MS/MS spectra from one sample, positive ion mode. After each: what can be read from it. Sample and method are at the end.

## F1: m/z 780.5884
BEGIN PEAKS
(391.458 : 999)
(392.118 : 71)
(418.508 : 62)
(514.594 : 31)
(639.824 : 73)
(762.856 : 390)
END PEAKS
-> Best ion formula, uncertain: C45H83NO7P+. Much of the strong signal is not assigned to this ion. Retention 60.6 min.

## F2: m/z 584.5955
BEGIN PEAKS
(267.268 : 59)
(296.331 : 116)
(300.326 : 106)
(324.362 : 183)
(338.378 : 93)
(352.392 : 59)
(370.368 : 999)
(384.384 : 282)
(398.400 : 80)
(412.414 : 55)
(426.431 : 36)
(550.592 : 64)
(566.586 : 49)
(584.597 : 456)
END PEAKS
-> Best ion formula, uncertain: C37H78NO3+. Retention 60.6 min.
Assigned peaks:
- m/z 584.597 C37H78NO3+ (precursor)
- m/z 566.586 C37H76NO2+ loss of H2O
- m/z 412.414 C26H54NO2+ loss of C11H24O
- m/z 398.400 C25H52NO2+ loss of C12H26O
- m/z 384.384 C24H50NO2+
- m/z 370.368 C23H48NO2+
- m/z 352.392 C24H50N+
- m/z 338.378 C23H48N+
- m/z 324.362 C22H46N+
- m/z 300.326 C19H42NO+
- m/z 296.331 C20H42N+
- m/z 267.268 C18H35O+

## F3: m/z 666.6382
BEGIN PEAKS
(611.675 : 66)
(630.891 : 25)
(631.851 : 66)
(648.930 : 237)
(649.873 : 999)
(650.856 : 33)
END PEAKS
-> Composition C42H84NO4+; not identified further. A better scan would help confirm this. Much of the strong signal is not assigned to this ion. Retention 60.7 min.

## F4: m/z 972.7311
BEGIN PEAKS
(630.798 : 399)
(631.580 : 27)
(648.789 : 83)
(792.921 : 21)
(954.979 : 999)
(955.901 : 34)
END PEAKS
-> Best ion formula, uncertain: C54H102NO13+. A better scan would help confirm this. Much of the strong signal is not assigned to this ion. Retention 60.7 min.

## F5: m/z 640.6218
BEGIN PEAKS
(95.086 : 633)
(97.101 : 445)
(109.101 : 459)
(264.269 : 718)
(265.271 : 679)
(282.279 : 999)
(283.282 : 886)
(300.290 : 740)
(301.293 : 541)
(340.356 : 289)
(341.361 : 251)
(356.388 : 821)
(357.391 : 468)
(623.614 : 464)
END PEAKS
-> C40H82NO4+; most likely C40H81NO4 as [M+H]+. No structure assigned. Class: Sphingolipids. Retention 60.8 min.
Assigned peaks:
- m/z 356.388 C23H50NO+
- m/z 340.356 C22H46NO+
- m/z 300.290 C18H38NO2+
- m/z 282.279 C18H36NO+
- m/z 264.269 C18H34N+
- m/z 109.101 C8H13+
- m/z 97.101 C7H13+
- m/z 95.086 C7H11+

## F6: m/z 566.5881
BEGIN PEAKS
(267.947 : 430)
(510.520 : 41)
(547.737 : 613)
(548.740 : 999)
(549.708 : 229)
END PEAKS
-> Reads as inorganic or metal-containing ion. Retention 60.9 min.

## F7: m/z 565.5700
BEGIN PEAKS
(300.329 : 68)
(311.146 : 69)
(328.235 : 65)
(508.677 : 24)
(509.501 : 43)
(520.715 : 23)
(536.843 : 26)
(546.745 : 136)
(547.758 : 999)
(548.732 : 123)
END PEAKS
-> Reads as inorganic or metal-containing ion. A better scan would help confirm this. Retention 60.9 min.

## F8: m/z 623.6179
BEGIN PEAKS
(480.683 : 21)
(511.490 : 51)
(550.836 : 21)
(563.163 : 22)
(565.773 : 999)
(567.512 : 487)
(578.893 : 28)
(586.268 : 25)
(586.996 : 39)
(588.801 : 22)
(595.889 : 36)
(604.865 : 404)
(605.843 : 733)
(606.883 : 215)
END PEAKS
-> Reads as inorganic or metal-containing ion. Retention 61.0 min.

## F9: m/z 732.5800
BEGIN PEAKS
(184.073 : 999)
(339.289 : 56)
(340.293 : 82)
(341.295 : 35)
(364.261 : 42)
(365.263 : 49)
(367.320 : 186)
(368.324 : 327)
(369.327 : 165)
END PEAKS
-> Best ion formula, uncertain: C41H81NO7P+. The selected precursor is its M+2 isotope peak. Retention 61.0 min.

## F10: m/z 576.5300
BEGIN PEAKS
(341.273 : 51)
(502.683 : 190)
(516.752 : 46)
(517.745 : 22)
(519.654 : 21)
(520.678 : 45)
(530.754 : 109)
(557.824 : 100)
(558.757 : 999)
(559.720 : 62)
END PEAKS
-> Composition C37H70NO3+; not identified further. A better scan would help confirm this. Retention 61.1 min.

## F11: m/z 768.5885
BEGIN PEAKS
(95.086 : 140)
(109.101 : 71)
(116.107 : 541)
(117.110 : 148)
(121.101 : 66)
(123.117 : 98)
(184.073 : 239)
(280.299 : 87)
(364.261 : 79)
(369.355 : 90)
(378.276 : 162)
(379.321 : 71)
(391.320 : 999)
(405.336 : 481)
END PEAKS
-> Best ion formula, uncertain: C44H83NO7P+. Class: Glycerophospholipids. Retention 61.1 min.
Assigned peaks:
- m/z 405.336 C26H45O3+
- m/z 391.320 C25H43O3+
- m/z 379.321 C24H43O3+
- m/z 378.276 C19H41NO4P+
- m/z 280.299 C19H38N+
- m/z 184.073 C5H15NO4P+
- m/z 123.117 C9H15+
- m/z 121.101 C9H13+
- m/z 116.107 C6H14NO+
- m/z 109.101 C8H13+
- m/z 95.086 C7H11+

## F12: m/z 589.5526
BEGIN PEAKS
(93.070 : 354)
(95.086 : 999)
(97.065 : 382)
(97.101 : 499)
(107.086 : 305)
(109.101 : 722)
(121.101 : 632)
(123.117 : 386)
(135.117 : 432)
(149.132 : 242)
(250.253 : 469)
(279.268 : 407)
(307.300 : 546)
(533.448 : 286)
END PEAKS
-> C39H73O3+; most likely C39H72O3 as [M+H]+. No structure assigned. Retention 61.1 min.
Assigned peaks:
- m/z 307.300 C21H39O+
- m/z 279.268 C19H35O+
- m/z 149.132 C11H17+
- m/z 135.117 C10H15+
- m/z 123.117 C9H15+
- m/z 121.101 C9H13+
- m/z 109.101 C8H13+
- m/z 107.086 C8H11+
- m/z 97.101 C7H13+
- m/z 97.065 C6H9O+
- m/z 95.086 C7H11+
- m/z 93.070 C7H9+

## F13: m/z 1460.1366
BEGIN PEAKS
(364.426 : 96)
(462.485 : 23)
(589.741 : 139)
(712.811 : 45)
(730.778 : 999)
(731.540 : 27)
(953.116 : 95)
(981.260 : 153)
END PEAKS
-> Composition C82H161N2O14P2+; not identified further. This ion alone may not settle the call. Much of the strong signal is not assigned to this ion. Retention 61.1 min.

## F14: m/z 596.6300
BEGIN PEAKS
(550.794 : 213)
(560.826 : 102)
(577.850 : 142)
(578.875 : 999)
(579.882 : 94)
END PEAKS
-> Reads as inorganic or metal-containing ion. Retention 61.2 min.

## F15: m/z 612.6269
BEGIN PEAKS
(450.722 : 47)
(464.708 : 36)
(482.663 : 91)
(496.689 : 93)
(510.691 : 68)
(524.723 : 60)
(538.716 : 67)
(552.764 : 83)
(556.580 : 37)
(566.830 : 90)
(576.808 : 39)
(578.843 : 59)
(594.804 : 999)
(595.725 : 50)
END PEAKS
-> Reads as inorganic or metal-containing ion. Retention 61.2 min.

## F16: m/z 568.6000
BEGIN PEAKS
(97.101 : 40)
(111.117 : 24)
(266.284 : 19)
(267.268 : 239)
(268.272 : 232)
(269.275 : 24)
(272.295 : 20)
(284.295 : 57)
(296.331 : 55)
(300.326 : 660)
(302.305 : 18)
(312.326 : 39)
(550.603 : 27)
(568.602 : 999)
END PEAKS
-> Best ion formula, uncertain: C37H78NO2+. A better scan would help confirm this. Retention 61.2 min.
Assigned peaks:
- m/z 568.602 C37H78NO2+ (precursor)
- m/z 312.326 C20H42NO+
- m/z 300.326 C19H42NO+
- m/z 296.331 C20H42N+
- m/z 284.295 C18H38NO+
- m/z 267.268 C18H35O+
- m/z 97.101 C7H13+

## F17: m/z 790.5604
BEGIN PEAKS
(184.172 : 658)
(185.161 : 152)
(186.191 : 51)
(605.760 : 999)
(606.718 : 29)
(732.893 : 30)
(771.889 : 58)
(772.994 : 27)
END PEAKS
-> Best ion formula, uncertain: C42H81NO10P+. A better scan would help confirm this. Much of the strong signal is not assigned to this ion. Retention 61.3 min.

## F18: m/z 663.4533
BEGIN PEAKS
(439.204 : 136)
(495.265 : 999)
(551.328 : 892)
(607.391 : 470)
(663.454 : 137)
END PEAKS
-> Likely Tris(2,4-di-tert-butylphenyl)phosphate, CC(C)(C)c1ccc(OP(=O)(Oc2ccc(C(C)(C)C)cc2C(C)(C)C)Oc2ccc(C(C)(C)C)cc2C(C)(C)C)c(C(C)(C)C)c1 (C42H63O4P, [M+H]+). Class: Organic phosphoric acids and derivatives. Retention 61.3 min.
Ranked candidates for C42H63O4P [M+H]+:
- Tris(2,4-di-tert-butylphenyl)phosphate, CC(C)(C)c1ccc(OP(=O)(Oc2ccc(C(C)(C)C)cc2C(C)(C)C)Oc2ccc(C(C)(C)C)cc2C(C)(C)C)c(C(C)(C)C)c1 0.80
- tris(3,5-ditert-butylphenyl) phosphate, CC(C)(C)c1cc(OP(=O)(Oc2cc(C(C)(C)C)cc(C(C)(C)C)c2)Oc2cc(C(C)(C)C)cc(C(C)(C)C)c2)cc(C(C)(C)C)c1 0.04
- other 0.16
Assigned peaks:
- m/z 663.454 C42H64O4P+ (precursor)
- m/z 607.391 C38H56O4P+ loss of C4H8
- m/z 551.328 C34H48O4P+ loss of C8H16
- m/z 495.265 C30H40O4P+ loss of C12H24
- m/z 439.204 C26H32O4P+

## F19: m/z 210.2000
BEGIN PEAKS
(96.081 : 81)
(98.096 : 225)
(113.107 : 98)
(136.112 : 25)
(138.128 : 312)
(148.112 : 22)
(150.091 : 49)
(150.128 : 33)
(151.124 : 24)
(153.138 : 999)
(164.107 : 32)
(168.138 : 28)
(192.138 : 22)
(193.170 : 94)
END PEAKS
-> Unknown. Retention 61.4 min.

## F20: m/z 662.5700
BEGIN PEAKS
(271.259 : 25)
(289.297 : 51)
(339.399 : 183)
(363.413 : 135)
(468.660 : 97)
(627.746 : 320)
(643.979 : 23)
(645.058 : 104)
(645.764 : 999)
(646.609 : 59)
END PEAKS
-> Composition C41H76NO5+; not identified further. A better scan would help confirm this. Much of the strong signal is not assigned to this ion. Retention 61.4 min.

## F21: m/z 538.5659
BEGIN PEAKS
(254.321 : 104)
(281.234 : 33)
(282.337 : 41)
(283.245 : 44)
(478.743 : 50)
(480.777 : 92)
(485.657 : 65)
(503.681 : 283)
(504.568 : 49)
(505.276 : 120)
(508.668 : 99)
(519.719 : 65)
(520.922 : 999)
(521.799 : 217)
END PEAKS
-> Reads as inorganic or metal-containing ion. Retention 61.5 min.

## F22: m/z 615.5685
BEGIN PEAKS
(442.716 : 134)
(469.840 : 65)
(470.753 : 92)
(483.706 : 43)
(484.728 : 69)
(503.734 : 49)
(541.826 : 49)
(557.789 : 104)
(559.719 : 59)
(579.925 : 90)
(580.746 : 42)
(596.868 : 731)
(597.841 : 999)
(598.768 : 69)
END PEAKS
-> Reads as inorganic or metal-containing ion. Retention 61.5 min.

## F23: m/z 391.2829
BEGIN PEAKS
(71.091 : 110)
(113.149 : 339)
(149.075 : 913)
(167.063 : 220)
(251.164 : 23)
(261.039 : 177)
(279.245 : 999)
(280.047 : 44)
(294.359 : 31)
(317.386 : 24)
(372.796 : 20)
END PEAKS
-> Best ion formula, uncertain: C24H39O4+. A better scan would help confirm this. Much of the strong signal is not assigned to this ion. Retention 61.6 min.

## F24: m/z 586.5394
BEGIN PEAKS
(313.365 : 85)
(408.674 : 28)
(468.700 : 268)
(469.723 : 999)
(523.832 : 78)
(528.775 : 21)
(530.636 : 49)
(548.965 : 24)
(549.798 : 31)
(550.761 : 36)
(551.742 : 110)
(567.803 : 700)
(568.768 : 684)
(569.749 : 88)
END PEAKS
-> Best ion formula, uncertain: C35H72NO5+. A better scan would help confirm this. Much of the strong signal is not assigned to this ion. Retention 61.6 min.

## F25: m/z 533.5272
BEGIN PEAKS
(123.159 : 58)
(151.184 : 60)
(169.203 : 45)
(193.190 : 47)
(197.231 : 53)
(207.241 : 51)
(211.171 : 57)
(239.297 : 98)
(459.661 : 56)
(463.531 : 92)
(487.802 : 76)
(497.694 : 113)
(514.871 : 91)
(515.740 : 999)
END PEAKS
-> Composition C36H69O2+; not identified further. A better scan would help confirm this. Much of the strong signal is not assigned to this ion. Retention 61.6 min.

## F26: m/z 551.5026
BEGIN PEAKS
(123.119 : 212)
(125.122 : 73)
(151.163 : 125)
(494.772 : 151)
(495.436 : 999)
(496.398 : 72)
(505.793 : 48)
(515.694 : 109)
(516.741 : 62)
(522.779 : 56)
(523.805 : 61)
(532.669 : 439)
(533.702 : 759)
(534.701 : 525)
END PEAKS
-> Reads as inorganic or metal-containing ion. Retention 61.6 min.

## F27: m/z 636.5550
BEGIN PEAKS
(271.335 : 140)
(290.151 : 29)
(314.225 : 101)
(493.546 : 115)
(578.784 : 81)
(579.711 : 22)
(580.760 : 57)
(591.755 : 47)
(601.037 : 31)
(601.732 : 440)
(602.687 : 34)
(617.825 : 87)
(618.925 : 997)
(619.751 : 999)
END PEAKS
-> Best ion formula, uncertain: C39H74NO5+. A better scan would help confirm this. Retention 61.6 min.

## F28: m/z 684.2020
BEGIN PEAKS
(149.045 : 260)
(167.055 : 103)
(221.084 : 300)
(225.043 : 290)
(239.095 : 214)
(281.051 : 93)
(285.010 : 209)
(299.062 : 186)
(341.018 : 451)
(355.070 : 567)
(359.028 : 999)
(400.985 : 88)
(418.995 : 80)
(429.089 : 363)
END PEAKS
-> Reads as siloxane background ion. Retention 61.6 min.

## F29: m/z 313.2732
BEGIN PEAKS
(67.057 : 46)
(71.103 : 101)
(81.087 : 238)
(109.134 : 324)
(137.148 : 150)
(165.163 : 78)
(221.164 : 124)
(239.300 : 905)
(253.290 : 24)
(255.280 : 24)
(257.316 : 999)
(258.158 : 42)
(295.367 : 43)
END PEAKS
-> Composition C19H37O3+; not identified further. A better scan would help confirm this. Much of the strong signal is not assigned to this ion. Retention 61.7 min.

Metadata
Species: Homo sapiens
Instrument: LTQ Orbitrap Velos
Preparation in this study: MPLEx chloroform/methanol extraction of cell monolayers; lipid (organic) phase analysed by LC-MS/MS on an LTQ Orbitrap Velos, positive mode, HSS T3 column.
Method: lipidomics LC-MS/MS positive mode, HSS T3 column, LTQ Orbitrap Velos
Material: primary human airway epithelial cells
Time: 36 h
Treatment: mock infection
Title: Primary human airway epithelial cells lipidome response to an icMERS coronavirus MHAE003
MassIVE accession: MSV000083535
